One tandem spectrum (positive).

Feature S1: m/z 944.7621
67.0550 <724> (C5H7+)
69.0706 <537> (C5H9+)
71.0863 <371> (C5H11+)
79.0549 <237> (C6H7+)
81.0706 <984> (C6H9+)
83.0862 <499> (C6H11+)
85.1018 <211> (C6H13+)
93.0704 <311> (C7H9+)
95.0861 <999> (C7H11+)
97.1017 <382> (C7H13+)
107.0859 <254> (C8H11+)
109.1016 <583> (C8H13+)
121.1014 <249> (C9H13+)
123.1171 <204> (C9H15+)
184.0735 <219>
263.2372 <229> (C18H31O+)
313.2737 <355> (C19H37O3+)
575.5037 <294> (C37H67O4+)
593.5145 <366>
629.4900 <567> (C43H65O3+)
653.4902 <328>
671.5015 <388> (C45H67O4+)
Assignment: Tentative composition C61H102NO6+. This scan alone may not settle the call. Estimated probability 0.70. tR 689 s.

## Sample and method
Organism or sample type: Homo sapiens
Preparation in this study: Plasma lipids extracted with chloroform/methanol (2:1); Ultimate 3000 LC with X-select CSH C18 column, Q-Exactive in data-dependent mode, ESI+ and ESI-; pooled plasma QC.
Extract: chloroform/methanol (2:1)
Material: plasma
Study: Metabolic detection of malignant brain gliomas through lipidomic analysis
Keywords: Malignant brain gliomas, Lipidomics
